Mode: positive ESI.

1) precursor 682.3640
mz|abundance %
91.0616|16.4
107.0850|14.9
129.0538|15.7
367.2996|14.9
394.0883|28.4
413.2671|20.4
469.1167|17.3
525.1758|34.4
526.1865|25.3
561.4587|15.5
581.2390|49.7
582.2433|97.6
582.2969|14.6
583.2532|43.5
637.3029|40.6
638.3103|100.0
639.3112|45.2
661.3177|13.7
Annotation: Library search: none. Formula: undetermined. Losses from the precursor: C2H7N to 637.3029. Low-mass fragments fit 107.0850 C8H11+. Eluted at 8.7 min.

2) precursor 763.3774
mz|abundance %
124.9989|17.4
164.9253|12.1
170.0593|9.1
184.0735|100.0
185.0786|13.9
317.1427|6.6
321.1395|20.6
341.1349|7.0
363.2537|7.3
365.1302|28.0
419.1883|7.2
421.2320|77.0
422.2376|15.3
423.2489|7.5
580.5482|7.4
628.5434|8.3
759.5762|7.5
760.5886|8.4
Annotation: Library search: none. Formula: undetermined. Eluted at 7.2 min.

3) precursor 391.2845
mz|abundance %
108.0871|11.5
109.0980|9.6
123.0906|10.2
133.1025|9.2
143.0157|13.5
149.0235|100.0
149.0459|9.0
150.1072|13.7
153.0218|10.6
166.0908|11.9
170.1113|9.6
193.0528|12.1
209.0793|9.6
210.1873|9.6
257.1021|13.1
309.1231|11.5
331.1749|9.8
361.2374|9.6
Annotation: Ion formula C24H39O4+; adduct and structure open. Eluted at 6.3 min.

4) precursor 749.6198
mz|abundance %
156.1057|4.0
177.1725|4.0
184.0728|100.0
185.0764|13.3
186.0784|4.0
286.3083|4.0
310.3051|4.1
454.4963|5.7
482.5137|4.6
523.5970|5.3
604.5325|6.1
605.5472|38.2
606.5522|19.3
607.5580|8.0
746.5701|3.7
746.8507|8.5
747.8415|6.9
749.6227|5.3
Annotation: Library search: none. Candidate ion formulas, none certain: C41H86N2O7P+ (score 0.08, explains 70%). Eluted at 10.3 min.

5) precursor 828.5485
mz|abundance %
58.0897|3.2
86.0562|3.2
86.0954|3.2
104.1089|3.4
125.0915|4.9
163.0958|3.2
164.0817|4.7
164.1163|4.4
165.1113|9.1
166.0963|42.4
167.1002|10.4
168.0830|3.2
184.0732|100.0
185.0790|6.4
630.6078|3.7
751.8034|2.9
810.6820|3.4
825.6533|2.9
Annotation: Tentatively the lipid PC 40:9 (C48H78NO8P, [M+H]+). Eluted at 10.9 min.
Assigned peaks: 165.1113 = C7H17O4+; 184.0732 = C5H15NO4P+

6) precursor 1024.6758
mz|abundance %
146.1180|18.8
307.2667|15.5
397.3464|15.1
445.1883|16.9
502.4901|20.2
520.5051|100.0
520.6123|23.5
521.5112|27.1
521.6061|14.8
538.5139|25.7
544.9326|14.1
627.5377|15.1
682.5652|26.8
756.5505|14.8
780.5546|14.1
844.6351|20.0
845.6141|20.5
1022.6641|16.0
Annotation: Ion C52H98NO18+, likely [M+H]+ of C52H97NO18; structure open. Eluted at 10.4 min.

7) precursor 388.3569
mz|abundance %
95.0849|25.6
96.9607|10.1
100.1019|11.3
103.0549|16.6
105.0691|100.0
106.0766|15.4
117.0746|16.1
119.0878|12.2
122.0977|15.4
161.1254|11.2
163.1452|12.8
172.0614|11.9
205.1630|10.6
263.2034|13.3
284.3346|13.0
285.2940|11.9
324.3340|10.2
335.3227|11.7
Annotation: Tentative composition C26H46NO+. Eluted at 10.2 min.

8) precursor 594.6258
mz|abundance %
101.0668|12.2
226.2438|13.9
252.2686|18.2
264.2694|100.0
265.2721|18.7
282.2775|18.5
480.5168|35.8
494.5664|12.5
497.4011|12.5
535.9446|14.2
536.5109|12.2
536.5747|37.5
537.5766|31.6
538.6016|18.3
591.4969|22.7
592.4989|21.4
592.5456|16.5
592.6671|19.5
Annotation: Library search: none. Formula: undetermined. Eluted at 12.4 min.

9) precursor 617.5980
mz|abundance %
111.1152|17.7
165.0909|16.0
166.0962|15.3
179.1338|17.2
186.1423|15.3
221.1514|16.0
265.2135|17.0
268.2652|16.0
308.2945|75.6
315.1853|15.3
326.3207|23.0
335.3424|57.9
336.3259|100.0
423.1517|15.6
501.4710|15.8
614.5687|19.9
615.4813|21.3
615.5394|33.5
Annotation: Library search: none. Candidate ion formulas, none certain: C40H77N2O2+ (score 0.10, explains 39%). Eluted at 11.3 min.

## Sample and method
Organism listed for the study: Pseudomonas aeruginosa group
Mass spectrometer: maXis
Setting: pH 7.5
Material: sputum culture in artificial CF medium
Project: WinCF pH Experiments
Tags: cystic fibrosis
